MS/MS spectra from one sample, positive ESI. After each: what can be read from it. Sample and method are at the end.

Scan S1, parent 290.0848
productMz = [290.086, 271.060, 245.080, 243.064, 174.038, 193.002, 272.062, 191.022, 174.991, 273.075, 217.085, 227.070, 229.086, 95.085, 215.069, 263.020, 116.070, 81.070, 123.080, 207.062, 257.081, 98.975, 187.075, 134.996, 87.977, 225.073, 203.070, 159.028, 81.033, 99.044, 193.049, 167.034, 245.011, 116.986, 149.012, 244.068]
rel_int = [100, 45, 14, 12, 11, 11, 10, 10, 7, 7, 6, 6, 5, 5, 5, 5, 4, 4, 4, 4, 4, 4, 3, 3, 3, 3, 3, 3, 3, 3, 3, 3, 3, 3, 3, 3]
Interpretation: Reads as metal adduct ion. Confidence 0.65. Observed at 23 s.

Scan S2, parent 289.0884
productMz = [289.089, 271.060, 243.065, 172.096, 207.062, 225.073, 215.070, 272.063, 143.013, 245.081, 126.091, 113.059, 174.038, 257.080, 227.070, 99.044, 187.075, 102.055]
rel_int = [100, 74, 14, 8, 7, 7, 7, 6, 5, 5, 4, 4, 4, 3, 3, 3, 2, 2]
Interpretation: By mass alone: 113.059 C6H9O2+. Formula: undetermined. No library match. Observed at 24 s.

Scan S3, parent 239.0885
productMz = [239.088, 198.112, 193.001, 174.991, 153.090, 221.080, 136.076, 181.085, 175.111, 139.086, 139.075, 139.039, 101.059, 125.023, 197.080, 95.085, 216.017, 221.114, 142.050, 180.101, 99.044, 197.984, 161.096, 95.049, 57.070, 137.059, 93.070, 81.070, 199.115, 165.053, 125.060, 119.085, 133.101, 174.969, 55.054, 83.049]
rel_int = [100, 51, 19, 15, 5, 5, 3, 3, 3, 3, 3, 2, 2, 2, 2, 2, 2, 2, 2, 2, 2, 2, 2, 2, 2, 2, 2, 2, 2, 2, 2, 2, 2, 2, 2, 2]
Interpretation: Ion formula probably C10H16NaO5+. This ion alone may not settle the call. Observed at 25 s.

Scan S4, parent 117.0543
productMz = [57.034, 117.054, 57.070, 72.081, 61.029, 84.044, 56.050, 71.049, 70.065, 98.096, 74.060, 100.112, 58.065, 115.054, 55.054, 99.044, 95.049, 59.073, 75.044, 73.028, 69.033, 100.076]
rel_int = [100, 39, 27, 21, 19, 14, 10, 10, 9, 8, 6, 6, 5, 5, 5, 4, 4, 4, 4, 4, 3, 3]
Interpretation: C5H9O3+; most likely C5H8O3 as [M+H]+. No structure assigned. Confidence 0.84. Observed at 25 s.
Peak formulas, by exact mass: m/z 55.054 C4H7+ loss of CH2O3; m/z 57.034 C3H5O+ loss of C2H4O2; m/z 61.029 C2H5O2+ loss of C3H4O; m/z 71.049 C4H7O+ loss of CH2O2; m/z 99.044 C5H7O2+ loss of H2O; m/z 117.054 C5H9O3+ precursor

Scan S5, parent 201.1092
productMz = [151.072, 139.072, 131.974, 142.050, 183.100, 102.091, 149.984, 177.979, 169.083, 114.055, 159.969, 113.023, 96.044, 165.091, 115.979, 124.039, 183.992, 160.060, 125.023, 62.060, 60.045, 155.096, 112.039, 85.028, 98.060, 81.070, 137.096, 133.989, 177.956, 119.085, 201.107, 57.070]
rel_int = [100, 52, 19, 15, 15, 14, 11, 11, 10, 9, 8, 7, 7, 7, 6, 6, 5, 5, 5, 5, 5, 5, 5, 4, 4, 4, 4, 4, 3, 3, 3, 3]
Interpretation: C6H13N6O2+; most likely C6H12N6O2 as [M+H]+. No structure assigned. A better scan would help confirm this. Confidence 0.76. Observed at 26 s.
Possible structures for C6H12N6O2 [M+H]+ (probability): 0.17 COCNc1nc(N)nc(NCO)n1; 0.83 something else
Peak formulas, by exact mass: m/z 60.045 C2H6NO+; m/z 62.060 C2H8NO+; m/z 201.107 C6H13N6O2+ precursor

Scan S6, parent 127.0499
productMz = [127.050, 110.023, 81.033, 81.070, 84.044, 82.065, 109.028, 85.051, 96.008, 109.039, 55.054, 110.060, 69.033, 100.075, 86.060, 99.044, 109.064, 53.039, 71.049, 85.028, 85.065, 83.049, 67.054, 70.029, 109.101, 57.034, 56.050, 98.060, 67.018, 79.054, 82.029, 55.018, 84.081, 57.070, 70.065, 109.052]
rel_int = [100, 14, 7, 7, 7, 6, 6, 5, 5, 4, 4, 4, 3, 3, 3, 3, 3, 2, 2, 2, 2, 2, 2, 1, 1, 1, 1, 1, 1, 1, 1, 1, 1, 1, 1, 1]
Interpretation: C5H7N2O2+; most likely C5H6N2O2 as [M+H]+. No structure assigned. Observed at 26 s.

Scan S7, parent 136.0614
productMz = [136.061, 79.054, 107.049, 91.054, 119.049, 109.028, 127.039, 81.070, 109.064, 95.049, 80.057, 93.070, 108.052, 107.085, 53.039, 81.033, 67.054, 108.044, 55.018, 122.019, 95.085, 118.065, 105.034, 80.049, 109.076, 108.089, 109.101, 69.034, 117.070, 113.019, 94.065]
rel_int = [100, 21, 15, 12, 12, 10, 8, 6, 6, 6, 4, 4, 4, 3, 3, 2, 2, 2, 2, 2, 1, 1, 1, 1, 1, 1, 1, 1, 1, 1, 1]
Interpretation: Ion formula probably C5H6N5+. Observed at 27 s.

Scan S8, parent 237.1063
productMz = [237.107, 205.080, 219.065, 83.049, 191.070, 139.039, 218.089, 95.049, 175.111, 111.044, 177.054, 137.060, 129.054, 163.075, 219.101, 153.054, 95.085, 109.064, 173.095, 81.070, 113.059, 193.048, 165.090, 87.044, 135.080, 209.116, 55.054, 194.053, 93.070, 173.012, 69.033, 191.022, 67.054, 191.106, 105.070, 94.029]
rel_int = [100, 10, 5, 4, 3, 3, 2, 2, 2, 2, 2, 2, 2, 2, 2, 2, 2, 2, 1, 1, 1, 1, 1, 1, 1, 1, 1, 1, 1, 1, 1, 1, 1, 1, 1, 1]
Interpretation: Mass differences fit CH4O to 205.080. By mass alone: 135.080 C9H11O+, 129.054 C6H9O3+, 109.064 C7H9O+, 105.070 C8H9+, 95.085 C7H11+, 95.049 C6H7O+, 94.029 C5H4NO+, 93.070 C7H9+, 87.044 C4H7O2+, 83.049 C5H7O+, 81.070 C6H9+, 69.033 C4H5O+, 67.054 C5H7+, 55.054 C4H7+. Formula: undetermined. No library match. Observed at 27 s.

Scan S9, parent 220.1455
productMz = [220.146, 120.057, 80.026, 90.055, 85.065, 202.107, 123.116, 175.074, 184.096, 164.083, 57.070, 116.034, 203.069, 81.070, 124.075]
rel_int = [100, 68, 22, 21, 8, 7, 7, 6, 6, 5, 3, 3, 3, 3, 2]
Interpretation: C11H23ClNO+; most likely C11H22ClNO as [M+H]+. No structure assigned. Confidence 0.77. Observed at 29 s.
Possible structures for C11H22ClNO [M+H]+ (probability): 0.18 CC1(C)CC(O)CC(C)(C)N1CCCl (in silico); 0.82 something else
Peak formulas, by exact mass: m/z 57.070 C4H9+; m/z 80.026 C2H7ClN+; m/z 85.065 C5H9O+; m/z 120.057 C5H11ClN+; m/z 123.116 C9H15+ loss of C2H8ClNO; m/z 164.083 C7H15ClNO+ loss of C4H8; m/z 220.146 C11H23ClNO+ precursor

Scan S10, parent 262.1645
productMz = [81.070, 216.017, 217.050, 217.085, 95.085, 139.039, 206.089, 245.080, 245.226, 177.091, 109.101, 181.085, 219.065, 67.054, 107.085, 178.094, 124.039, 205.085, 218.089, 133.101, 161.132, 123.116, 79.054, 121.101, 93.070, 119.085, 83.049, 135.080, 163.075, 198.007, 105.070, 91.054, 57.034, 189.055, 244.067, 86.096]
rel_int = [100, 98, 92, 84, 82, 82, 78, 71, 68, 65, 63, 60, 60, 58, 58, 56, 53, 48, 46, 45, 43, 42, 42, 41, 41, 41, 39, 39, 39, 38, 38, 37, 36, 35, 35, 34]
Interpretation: Ion formula probably C12H24NO5+. A better scan would help confirm this. Confidence 0.74. Observed at 29 s.
Peak formulas, by exact mass: m/z 57.034 C3H5O+; m/z 67.054 C5H7+; m/z 79.054 C6H7+; m/z 81.070 C6H9+; m/z 83.049 C5H7O+; m/z 86.096 C5H12N+; m/z 91.054 C7H7+; m/z 93.070 C7H9+; m/z 95.085 C7H11+; m/z 105.070 C8H9+; m/z 107.085 C8H11+; m/z 109.101 C8H13+; m/z 119.085 C9H11+; m/z 123.116 C9H15+; m/z 124.039 C6H6NO2+; m/z 133.101 C10H13+; m/z 135.080 C9H11O+; m/z 139.039 C7H7O3+; m/z 163.075 C10H11O2+ loss of C2H13NO3; m/z 177.091 C11H13O2+ loss of CH11NO3; m/z 181.085 C10H13O3+ loss of C2H11NO2

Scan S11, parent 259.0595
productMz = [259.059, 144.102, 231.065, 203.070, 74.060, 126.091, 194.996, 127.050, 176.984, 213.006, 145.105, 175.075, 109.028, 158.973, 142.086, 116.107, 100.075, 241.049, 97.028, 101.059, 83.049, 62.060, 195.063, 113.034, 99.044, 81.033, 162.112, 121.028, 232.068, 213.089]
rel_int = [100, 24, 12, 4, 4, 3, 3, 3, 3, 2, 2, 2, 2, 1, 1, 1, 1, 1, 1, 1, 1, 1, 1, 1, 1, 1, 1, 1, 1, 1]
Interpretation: Composition C14H11O5+; not identified further. A better scan would help confirm this. Observed at 29 s.

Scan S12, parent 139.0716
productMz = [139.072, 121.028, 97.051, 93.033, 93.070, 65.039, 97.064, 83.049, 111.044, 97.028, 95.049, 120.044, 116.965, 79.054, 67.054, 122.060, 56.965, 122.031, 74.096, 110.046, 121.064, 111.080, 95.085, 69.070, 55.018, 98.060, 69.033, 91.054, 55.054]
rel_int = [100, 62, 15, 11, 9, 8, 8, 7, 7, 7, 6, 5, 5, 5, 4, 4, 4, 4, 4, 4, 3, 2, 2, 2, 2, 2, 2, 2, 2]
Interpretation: Ion formula probably C4H7N6+. A better scan would help confirm this. Observed at 30 s.

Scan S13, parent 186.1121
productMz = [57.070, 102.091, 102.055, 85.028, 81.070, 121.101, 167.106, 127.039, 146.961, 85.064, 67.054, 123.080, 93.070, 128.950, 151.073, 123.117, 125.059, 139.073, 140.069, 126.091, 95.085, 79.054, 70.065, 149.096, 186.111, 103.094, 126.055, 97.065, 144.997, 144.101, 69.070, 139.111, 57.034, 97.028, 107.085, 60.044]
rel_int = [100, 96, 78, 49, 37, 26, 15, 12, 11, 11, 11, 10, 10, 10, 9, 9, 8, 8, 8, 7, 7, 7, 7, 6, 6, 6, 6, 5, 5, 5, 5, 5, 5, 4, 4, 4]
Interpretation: C9H16NO3+; most likely C9H15NO3 as [M+H]+. No structure assigned. Confidence 0.83. Observed at 30 s.
Possible structures for C9H15NO3 [M+H]+ (probability): 0.07 CC(=O)CC(=O)NC(=O)CC(C)C (in silico); 0.06 2-methyl-N-(3-oxobutanoyl)butanamide, CCC(C)C(=O)NC(=O)CC(C)=O; 0.04 N-(3-oxobutanoyl)pentanamide, CCCCC(=O)NC(=O)CC(C)=O; 0.83 something else
Peak formulas, by exact mass: m/z 57.034 C3H5O+; m/z 57.070 C4H9+; m/z 60.044 C2H6NO+; m/z 67.054 C5H7+; m/z 69.070 C5H9+; m/z 70.065 C4H8N+; m/z 79.054 C6H7+; m/z 81.070 C6H9+; m/z 85.028 C4H5O2+; m/z 85.064 C5H9O+; m/z 93.070 C7H9+ loss of C2H7NO3; m/z 95.085 C7H11+ loss of C2H5NO3; m/z 97.028 C5H5O2+ loss of C4H11NO; m/z 97.065 C6H9O+ loss of C3H7NO2; m/z 102.055 C4H8NO2+ loss of C5H8O; m/z 102.091 C5H12NO+ loss of C4H4O2; m/z 107.085 C8H11+ loss of CH5NO3; m/z 123.080 C8H11O+ loss of CH5NO2; m/z 125.059 C7H9O2+ loss of C2H7NO; m/z 126.055 C6H8NO2+ loss of C3H8O; m/z 126.091 C7H12NO+ loss of C2H4O2; m/z 127.039 C6H7O3+ loss of C3H9N; m/z 140.069 C7H10NO2+ loss of C2H6O; m/z 144.101 C7H14NO2+ loss of C2H2O; m/z 186.111 C9H16NO3+ precursor

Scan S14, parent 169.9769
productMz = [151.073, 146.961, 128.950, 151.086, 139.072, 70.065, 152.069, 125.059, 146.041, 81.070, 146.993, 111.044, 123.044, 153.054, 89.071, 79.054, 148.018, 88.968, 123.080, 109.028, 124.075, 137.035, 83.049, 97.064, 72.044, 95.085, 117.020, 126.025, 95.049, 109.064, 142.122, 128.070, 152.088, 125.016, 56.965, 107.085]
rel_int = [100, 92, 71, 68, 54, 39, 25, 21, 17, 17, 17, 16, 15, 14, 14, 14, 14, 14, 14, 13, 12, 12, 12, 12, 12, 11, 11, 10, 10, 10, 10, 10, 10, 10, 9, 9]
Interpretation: Probably not a sample metabolite as such: iron adduct ion, FeC4H6N2O2+. A better scan would help confirm this. Confidence 0.86. Observed at 30 s.

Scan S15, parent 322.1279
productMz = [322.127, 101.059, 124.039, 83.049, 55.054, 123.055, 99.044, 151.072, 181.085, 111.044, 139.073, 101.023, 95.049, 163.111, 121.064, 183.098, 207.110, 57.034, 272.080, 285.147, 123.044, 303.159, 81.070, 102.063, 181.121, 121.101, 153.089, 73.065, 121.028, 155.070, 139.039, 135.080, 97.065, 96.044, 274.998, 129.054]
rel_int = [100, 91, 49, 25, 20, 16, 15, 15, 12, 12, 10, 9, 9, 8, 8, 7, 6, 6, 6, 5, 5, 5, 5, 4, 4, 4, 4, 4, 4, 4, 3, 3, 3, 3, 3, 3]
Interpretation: Ion formula probably C16H20NO6+. Confidence 0.63. Observed at 31 s.
Peak formulas, by exact mass: m/z 55.054 C4H7+; m/z 57.034 C3H5O+; m/z 73.065 C4H9O+; m/z 81.070 C6H9+; m/z 83.049 C5H7O+; m/z 95.049 C6H7O+; m/z 99.044 C5H7O2+; m/z 101.023 C4H5O3+; m/z 101.059 C5H9O2+; m/z 111.044 C6H7O2+; m/z 121.028 C7H5O2+; m/z 121.064 C8H9O+; m/z 123.044 C7H7O2+; m/z 124.039 C6H6NO2+; m/z 163.111 C11H15O+; m/z 181.085 C10H13O3+; m/z 181.121 C11H17O2+; m/z 322.127 C16H20NO6+ precursor

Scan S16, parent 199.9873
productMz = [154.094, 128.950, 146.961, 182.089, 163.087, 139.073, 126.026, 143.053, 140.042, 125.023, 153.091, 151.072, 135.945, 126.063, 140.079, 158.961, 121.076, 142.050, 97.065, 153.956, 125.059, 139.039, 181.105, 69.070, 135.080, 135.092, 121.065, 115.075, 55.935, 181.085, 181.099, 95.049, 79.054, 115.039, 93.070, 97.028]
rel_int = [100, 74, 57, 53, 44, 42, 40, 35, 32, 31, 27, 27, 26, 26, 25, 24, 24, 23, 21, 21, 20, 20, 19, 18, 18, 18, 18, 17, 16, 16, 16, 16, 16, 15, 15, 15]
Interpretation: Probably not a sample metabolite as such: iron adduct ion, FeC5H8N2O3+. A better scan would help confirm this. Confidence 0.92. Observed at 31 s.

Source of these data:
Species: Alternaria
Mass spectrometer: Q Exactive
Material: fungal culture extract
Method: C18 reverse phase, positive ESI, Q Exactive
Time: 3 weeks
Extract: ethyl acetate
Dataset: Chemical and Genetic Fungal Diversity
